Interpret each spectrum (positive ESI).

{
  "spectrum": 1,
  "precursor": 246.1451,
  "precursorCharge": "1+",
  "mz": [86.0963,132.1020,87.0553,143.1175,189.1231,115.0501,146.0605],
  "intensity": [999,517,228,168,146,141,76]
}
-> [M+H]+ of C10H19N3O4; a weak lead is Gly-Gly-Leu, CC(C)CC(NC(=O)CNC(=O)CN)C(=O)O or something close to it. Estimated probability 0.63. Retention 3.0 min.
Ranked candidates for C10H19N3O4 [M+H]+: Gly-Gly-Leu, CC(C)CC(NC(=O)CNC(=O)CN)C(=O)O (0.63) | Gly-Gly-Ile, CCC(C)C(NC(=O)CNC(=O)CN)C(=O)O (0.04) | not listed (0.33)
Annotated peaks: 86.0963 = C5H12N+ | 87.0553 = C3H7N2O+ | 115.0501 = C4H7N2O2+ | 132.1020 = C6H14NO2+ | 143.1175 = C7H15N2O+ | 146.0605 = C9H8NO+ | 189.1231 = C8H17N2O3+

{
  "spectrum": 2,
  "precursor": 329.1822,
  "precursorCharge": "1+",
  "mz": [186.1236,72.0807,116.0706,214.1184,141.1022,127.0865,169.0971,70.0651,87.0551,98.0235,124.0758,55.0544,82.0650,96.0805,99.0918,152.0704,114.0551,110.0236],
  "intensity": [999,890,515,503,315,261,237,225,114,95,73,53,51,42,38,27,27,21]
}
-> [M+H]+ of C14H24N4O5; a weak lead is Asn-Val-Pro, CC(C)C(NC(=O)C(N)CC(N)=O)C(=O)N1CCCC1C(=O)O or something close to it. Estimated probability 0.62. Retention 3.0 min.
Ranked candidates for C14H24N4O5 [M+H]+: Asn-Val-Pro, CC(C)C(NC(=O)C(N)CC(N)=O)C(=O)N1CCCC1C(=O)O (0.62) | not listed (0.38)
Annotated peaks: 55.0544 = C4H7+ | 70.0651 = C4H8N+ | 72.0807 = C4H10N+ | 82.0650 = C5H8N+ | 87.0551 = C3H7N2O+ | 96.0805 = C6H10N+ | 98.0235 = C4H4NO2+ | 116.0706 = C5H10NO2+ | 124.0758 = C7H10NO+ | 127.0865 = C6H11N2O+ | 141.1022 = C7H13N2O+ | 169.0971 = C8H13N2O2+ | 186.1236 = C8H16N3O2+ | 214.1184 = C9H16N3O3+

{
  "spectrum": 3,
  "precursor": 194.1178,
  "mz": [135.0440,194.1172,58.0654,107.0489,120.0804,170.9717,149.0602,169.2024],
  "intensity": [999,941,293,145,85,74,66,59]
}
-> [M]+ of C11H16NO2; a weak lead is (4-carboxyphenyl)methyl-trimethylazanium, C[N+](C)(C)Cc1ccc(C(=O)O)cc1 or something close to it. Estimated probability 0.52. Retention 3.0 min.
Ranked candidates for C11H16NO2 [M]+: (4-carboxyphenyl)methyl-trimethylazanium, C[N+](C)(C)Cc1ccc(C(=O)O)cc1 (0.50) | (3-carboxyphenyl)methyl-trimethylazanium, C[N+](C)(C)Cc1cccc(C(=O)O)c1 (0.06) | not listed (0.44)
Annotated peaks: 58.0654 = C3H8N+ | 107.0489 = C7H7O+ | 120.0804 = C8H10N+ | 135.0440 = C8H7O2+ | 149.0602 = C9H9O2+ | 194.1172 = C11H16NO2+ precursor

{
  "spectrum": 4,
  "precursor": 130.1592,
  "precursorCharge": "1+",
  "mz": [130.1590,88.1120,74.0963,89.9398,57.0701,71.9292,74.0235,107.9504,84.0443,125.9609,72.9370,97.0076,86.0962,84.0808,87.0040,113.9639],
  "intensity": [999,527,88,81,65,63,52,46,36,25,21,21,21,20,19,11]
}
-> Composition C8H20N+; not identified further. Class: Organonitrogen compounds. A better scan would help confirm this. Estimated probability 0.95. Retention 3.0 min.
Annotated peaks: 57.0701 = C4H9+ | 74.0963 = C4H12N+ | 88.1120 = C5H14N+ | 130.1590 = C8H20N+ precursor

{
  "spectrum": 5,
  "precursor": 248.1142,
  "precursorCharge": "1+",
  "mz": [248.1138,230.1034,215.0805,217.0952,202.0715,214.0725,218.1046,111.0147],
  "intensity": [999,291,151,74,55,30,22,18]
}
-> Likely formula C11H13N5O2 ([M+H]+, ion C11H14N5O2+). Estimated probability 0.76. Retention 3.0 min.
Ranked candidates for C11H13N5O2 [M+H]+: CC(CO)c1cn2c3nc[nH]c3c(=O)n(C)c2n1 (in silico) (0.17) | not listed (0.83)
Annotated peaks: 202.0715 = C9H8N5O+ | 214.0725 = C10H8N5O+ | 218.1046 = C10H12N5O+ | 230.1034 = C11H12N5O+ | 248.1138 = C11H14N5O2+ precursor

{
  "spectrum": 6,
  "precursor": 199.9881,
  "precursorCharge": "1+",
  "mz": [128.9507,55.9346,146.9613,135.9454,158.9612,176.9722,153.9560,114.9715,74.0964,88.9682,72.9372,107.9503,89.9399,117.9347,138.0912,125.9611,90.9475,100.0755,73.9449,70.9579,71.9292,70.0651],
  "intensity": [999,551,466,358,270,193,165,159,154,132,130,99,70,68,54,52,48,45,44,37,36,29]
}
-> Reads as inorganic or metal-containing ion. Estimated probability 0.80. Retention 3.1 min.

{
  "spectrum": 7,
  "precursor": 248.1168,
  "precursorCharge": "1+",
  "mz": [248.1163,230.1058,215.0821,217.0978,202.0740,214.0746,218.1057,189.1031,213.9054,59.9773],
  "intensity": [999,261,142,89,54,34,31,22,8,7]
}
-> Likely formula C11H13N5O2 ([M+H]+, ion C11H14N5O2+). Estimated probability 0.77. Retention 3.1 min.
Ranked candidates for C11H13N5O2 [M+H]+: CC(CO)c1cn2c3nc[nH]c3c(=O)n(C)c2n1 (in silico) (0.17) | not listed (0.83)
Annotated peaks: 202.0740 = C9H8N5O+ | 214.0746 = C10H8N5O+ | 218.1057 = C10H12N5O+ | 230.1058 = C11H12N5O+ | 248.1163 = C11H14N5O2+ precursor

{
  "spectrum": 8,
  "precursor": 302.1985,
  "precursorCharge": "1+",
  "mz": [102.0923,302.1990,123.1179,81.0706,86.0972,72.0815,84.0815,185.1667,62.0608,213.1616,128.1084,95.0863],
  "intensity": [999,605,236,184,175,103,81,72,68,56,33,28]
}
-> Tentatively CC1(C)CC(OC(=O)CCC(=O)O)CC(C)(C)N1CCO (C15H27NO5, [M+H]+). Estimated probability 0.62. Retention 3.1 min.
Ranked candidates for C15H27NO5 [M+H]+: CC1(C)CC(OC(=O)CCC(=O)O)CC(C)(C)N1CCO (0.62) | CC1(C)CC(O)CC(C)(C)N1CCOC(=O)CCC(=O)O (0.05) | CCON1C(C)(C)CC(OC(=O)CCC(=O)O)CC1(C)C (0.04) | CC(O)N1C(C)(C)CC(OC(=O)CCC(=O)O)CC1(C)C (0.03) | not listed (0.26)
Annotated peaks: 62.0608 = C2H8NO+ | 72.0815 = C4H10N+ | 81.0706 = C6H9+ | 84.0815 = C5H10N+ | 86.0972 = C5H12N+ | 102.0923 = C5H12NO+ | 123.1179 = C9H15+ | 302.1990 = C15H28NO5+ precursor

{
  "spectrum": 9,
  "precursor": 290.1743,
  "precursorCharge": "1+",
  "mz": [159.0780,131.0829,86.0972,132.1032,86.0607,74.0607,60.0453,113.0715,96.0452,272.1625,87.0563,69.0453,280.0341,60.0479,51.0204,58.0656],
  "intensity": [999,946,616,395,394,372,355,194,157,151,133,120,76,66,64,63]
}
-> Ion formula probably C12H24N3O5+. A better scan would help confirm this. Estimated probability 0.54. Retention 3.1 min.
Annotated peaks: 58.0656 = C3H8N+ | 60.0453 = C2H6NO+ | 69.0453 = C3H5N2+ | 74.0607 = C3H8NO+ | 86.0607 = C4H8NO+ | 86.0972 = C5H12N+ | 87.0563 = C3H7N2O+ | 96.0452 = C5H6NO+ | 113.0715 = C5H9N2O+ | 131.0829 = C5H11N2O2+ | 132.1032 = C6H14NO2+ | 159.0780 = C6H11N2O3+ | 272.1625 = C12H22N3O4+

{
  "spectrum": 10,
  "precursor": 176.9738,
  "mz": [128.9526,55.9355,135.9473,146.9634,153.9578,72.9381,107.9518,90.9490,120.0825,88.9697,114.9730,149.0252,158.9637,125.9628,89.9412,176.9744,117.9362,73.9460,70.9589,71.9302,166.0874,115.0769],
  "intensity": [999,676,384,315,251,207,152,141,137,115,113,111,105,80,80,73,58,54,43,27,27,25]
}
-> Reads as inorganic or metal-containing ion. Estimated probability 0.80. Retention 3.1 min.

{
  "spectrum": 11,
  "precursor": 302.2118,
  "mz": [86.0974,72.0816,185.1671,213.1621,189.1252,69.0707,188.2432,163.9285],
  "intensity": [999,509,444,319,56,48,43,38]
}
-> [M+H]+ of C14H27N3O4; a weak lead is Ile-Val-Ala, CCC(C)C(N)C(=O)NC(C(=O)NC(C)C(=O)O)C(C)C or something close to it. Class: Polypeptides. Estimated probability 0.51. Retention 3.2 min.
Ranked candidates for C14H27N3O4 [M+H]+: Ile-Val-Ala, CCC(C)C(N)C(=O)NC(C(=O)NC(C)C(=O)O)C(C)C (0.24) | Val-Ile-Ala, CCC(C)C(NC(=O)C(N)C(C)C)C(=O)NC(C)C(=O)O (0.04) | Leu-Val-Ala, CC(C)CC(N)C(=O)NC(C(=O)NC(C)C(=O)O)C(C)C (0.03) | not listed (0.69)
Annotated peaks: 69.0707 = C5H9+ | 72.0816 = C4H10N+ | 86.0974 = C5H12N+ | 185.1671 = C10H21N2O+ | 189.1252 = C8H17N2O3+ | 213.1621 = C11H21N2O2+

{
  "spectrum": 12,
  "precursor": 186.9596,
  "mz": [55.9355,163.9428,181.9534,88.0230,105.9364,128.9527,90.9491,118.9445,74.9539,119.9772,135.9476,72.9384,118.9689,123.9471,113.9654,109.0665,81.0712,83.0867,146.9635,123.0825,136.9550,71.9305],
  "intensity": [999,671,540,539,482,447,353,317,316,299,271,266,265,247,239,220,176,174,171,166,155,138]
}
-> Reads as inorganic or metal-containing ion. Estimated probability 0.80. Retention 3.2 min.

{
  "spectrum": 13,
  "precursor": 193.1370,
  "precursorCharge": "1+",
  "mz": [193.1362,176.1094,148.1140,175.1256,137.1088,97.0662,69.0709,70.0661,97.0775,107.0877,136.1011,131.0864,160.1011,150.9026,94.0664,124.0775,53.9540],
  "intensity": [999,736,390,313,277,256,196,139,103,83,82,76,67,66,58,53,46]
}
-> Precursor loses NH3 to 176.1094, H2O to 175.1256. Fragments with one fitting formula: 137.1088 C8H13N2+, 124.0775 C7H10NO+. Retention 3.2 min.

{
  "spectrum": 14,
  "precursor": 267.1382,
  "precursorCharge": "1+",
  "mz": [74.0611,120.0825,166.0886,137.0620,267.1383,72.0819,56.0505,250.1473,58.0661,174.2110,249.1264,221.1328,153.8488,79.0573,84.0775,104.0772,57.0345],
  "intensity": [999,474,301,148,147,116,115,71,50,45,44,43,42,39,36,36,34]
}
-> Tentative formulas, best first: C10H23N2O4S+, score 0.79. If right, neutral C10H22N2O4S, [M+H]+. If C10H23N2O4S+: fragments: 249.1264 C10H21N2O3S+, 221.1328 C9H21N2O2S+, 166.0886 C6H16NO2S+, 137.0620 C5H13O2S+, 120.0825 C8H10N+, 74.0611 C3H8NO+, 72.0819 C4H10N+, 58.0661 C3H8N+, 56.0505 C3H6N+. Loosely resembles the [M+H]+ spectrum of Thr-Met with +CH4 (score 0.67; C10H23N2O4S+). Retention 3.2 min.

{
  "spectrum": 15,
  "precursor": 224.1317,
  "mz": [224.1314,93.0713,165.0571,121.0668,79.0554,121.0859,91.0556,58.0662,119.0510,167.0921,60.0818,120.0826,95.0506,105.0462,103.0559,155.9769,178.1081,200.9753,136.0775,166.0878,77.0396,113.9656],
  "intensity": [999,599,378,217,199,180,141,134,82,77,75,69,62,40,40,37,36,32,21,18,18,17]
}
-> Precursor loses C3H9N to 165.0571. Fragments with one fitting formula: 121.0859 C5H13O3+, 95.0506 C6H7O+, 93.0713 C7H9+, 60.0818 C3H10N+, 58.0662 C3H8N+. Retention 3.2 min.

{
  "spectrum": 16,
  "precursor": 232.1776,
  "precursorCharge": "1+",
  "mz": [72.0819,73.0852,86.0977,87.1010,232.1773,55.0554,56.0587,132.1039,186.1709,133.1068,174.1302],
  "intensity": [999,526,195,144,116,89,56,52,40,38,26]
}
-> Fragments with one fitting formula: 86.0977 C5H12N+, 72.0819 C4H10N+, 55.0554 C4H7+. Retention 3.2 min.

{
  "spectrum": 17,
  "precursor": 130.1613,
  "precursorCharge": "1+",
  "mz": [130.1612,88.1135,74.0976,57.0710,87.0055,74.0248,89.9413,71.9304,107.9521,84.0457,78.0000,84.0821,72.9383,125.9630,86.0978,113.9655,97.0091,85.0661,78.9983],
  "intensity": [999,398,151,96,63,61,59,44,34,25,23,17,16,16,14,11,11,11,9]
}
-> Precursor loses C3H6 to 88.1135, C4H8 to 74.0976. Fragments with one fitting formula: 88.1135 C5H14N+, 74.0976 C4H12N+, 57.0710 C4H9+. Retention 3.2 min.

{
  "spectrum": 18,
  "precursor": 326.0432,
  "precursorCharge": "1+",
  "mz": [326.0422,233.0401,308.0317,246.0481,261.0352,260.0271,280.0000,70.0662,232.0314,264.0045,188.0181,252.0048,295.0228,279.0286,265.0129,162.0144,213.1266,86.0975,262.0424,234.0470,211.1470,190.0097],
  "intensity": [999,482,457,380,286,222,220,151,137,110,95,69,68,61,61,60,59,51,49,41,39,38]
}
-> Precursor loses H2O to 308.0317, C2H6O to 280.0000. Fragments with one fitting formula: 86.0975 C5H12N+, 70.0662 C4H8N+. Retention 3.2 min.

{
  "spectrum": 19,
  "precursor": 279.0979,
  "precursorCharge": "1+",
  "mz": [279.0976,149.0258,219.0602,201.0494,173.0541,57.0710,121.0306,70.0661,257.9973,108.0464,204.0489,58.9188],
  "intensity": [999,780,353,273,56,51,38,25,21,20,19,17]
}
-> Precursor loses C6H6 to 201.0494. Fragments with one fitting formula: 57.0710 C4H9+. Retention 3.2 min.

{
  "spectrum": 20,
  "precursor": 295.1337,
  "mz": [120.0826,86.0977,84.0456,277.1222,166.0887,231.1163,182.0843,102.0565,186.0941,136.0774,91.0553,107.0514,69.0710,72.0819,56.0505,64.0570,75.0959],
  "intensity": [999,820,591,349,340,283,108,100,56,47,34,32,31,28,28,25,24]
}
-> Precursor loses H2O to 277.1222, CH2O2 + H2O to 231.1163. Tentative formulas, best first: C11H23N2O5S+, score 0.52. If right, neutral C11H22N2O5S, [M+H]+. If C11H23N2O5S+: fragment formulas: 277.1222 C11H21N2O4S+, 231.1163 C10H19N2O2S+, 186.0941 C9H16NOS+, 182.0843 C6H16NO3S+, 166.0887 C6H16NO2S+, 136.0774 C8H10NO+, 120.0826 C8H10N+, 102.0565 C4H8NO2+, 86.0977 C5H12N+, 84.0456 C4H6NO+. Retention 3.2 min.

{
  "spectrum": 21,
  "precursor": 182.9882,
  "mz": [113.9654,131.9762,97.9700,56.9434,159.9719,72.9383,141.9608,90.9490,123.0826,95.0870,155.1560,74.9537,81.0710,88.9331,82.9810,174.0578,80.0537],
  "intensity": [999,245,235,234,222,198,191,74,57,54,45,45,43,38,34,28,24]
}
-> Reads as inorganic or metal-containing ion. Estimated probability 0.80. Retention 3.3 min.

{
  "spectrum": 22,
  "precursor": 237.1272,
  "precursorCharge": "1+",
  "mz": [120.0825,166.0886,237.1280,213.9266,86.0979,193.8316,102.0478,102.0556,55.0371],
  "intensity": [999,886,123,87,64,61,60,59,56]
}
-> Fragments with one fitting formula: 102.0556 C4H8NO2+, 86.0979 C5H12N+. Tentative formulas, best first: C9H21N2O3S+, score 0.43. Retention 3.3 min.

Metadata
Organism or sample type: Mus musculus
MS platform: Q Exactive
Title: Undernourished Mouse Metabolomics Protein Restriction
